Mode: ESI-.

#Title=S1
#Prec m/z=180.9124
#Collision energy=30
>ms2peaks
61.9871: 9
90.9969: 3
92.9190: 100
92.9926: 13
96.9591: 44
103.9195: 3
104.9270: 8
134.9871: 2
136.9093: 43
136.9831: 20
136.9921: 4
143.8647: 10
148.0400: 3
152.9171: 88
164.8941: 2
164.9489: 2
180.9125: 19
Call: Reads as inorganic or metal-containing ion. The spectrum may be mixed. Observed at 1.6 min.

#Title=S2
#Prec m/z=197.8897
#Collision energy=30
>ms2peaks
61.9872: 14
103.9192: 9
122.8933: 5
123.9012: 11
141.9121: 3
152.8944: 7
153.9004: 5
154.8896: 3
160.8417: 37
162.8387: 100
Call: Reads as inorganic or metal-containing ion. The spectrum may be mixed. Observed at 1.6 min.

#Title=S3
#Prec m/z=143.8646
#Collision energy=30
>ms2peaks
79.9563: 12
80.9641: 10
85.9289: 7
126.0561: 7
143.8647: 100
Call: Reads as inorganic or metal-containing ion. Observed at 1.6 min.

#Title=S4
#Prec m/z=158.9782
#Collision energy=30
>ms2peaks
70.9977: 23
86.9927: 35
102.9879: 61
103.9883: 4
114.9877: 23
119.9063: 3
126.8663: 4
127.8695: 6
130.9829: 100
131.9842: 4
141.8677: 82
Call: Reads as magnesium adduct ion (MgC3H3O6-). A better scan would help confirm this. The spectrum may be mixed. Observed at 1.6 min.

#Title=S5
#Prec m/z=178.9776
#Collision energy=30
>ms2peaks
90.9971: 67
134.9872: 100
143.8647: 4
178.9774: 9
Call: Reads as inorganic or metal-containing ion. A better scan would help confirm this. Observed at 1.6 min.

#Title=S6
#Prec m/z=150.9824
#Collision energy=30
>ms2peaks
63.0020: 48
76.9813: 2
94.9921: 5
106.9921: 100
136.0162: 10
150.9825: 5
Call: Tentative composition C2H3N2O4S-. Observed at 1.6 min.

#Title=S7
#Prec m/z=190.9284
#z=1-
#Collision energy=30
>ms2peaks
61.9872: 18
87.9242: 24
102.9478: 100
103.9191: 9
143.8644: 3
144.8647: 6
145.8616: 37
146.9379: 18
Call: Reads as inorganic or metal-containing ion. Observed at 1.6 min.

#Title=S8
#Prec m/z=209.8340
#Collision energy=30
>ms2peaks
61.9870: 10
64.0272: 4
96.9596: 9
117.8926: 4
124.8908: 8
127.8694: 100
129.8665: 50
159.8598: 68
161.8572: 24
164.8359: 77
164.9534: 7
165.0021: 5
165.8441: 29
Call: Reads as inorganic or metal-containing ion. Observed at 1.6 min.

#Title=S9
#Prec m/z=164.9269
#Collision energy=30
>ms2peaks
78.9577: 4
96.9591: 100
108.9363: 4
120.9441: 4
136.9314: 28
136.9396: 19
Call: Reads as inorganic or metal-containing ion. The spectrum may be mixed. Observed at 1.6 min.

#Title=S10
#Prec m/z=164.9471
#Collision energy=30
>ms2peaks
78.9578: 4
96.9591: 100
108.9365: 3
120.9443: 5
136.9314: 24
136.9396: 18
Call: Reads as inorganic or metal-containing ion. The spectrum may be mixed. Observed at 1.6 min.

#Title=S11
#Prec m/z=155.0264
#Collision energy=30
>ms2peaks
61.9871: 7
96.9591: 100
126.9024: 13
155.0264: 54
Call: Reads as inorganic or metal-containing ion. The spectrum may be mixed. Observed at 1.6 min.

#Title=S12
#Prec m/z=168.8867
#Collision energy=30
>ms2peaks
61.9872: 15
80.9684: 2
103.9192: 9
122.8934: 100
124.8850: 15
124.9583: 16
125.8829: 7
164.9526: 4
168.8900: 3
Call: Reads as inorganic or metal-containing ion. The spectrum may be mixed. Observed at 1.6 min.

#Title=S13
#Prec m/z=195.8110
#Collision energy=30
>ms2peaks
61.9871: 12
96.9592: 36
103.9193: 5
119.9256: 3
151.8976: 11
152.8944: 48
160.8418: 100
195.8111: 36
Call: Reads as inorganic or metal-containing ion. Observed at 1.6 min.

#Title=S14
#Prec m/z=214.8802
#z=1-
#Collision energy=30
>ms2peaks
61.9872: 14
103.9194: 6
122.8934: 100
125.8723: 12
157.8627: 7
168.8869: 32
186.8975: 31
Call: Reads as inorganic or metal-containing ion. Observed at 1.6 min.

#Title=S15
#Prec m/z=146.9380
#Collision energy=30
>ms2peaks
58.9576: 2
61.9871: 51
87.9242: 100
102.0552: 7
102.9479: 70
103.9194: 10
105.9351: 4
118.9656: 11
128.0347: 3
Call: Reads as inorganic or metal-containing ion. Observed at 1.6 min.

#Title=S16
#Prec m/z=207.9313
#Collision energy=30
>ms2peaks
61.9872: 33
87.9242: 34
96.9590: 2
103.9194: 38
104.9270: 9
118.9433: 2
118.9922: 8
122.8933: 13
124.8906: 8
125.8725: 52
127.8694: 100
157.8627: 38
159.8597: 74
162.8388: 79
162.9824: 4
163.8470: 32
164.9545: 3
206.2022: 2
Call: Reads as inorganic or metal-containing ion. The spectrum may be mixed. Observed at 1.6 min.

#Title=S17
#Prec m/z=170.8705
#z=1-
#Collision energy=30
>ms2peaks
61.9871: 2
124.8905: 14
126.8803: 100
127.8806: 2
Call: Reads as inorganic or metal-containing ion. The spectrum may be mixed. Observed at 1.6 min.

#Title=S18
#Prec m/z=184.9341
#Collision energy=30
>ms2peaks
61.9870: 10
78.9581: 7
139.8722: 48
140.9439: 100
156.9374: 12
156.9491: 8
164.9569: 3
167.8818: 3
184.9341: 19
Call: Reads as inorganic or metal-containing ion. Observed at 1.6 min.

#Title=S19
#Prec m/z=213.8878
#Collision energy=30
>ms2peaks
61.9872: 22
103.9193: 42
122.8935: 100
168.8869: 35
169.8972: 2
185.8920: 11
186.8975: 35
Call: Reads as inorganic or metal-containing ion. Observed at 1.6 min.

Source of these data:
Organism: Homo sapiens
MS platform: Thermo Q Exactive Orbitrap
Preparation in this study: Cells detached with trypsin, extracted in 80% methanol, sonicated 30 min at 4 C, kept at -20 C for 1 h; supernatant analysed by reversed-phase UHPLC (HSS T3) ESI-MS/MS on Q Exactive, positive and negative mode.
Time: 24 h
Method: negative mode, reversed phase
Material: cultured cells
Strain: T24 bladder cancer cell line
Sample: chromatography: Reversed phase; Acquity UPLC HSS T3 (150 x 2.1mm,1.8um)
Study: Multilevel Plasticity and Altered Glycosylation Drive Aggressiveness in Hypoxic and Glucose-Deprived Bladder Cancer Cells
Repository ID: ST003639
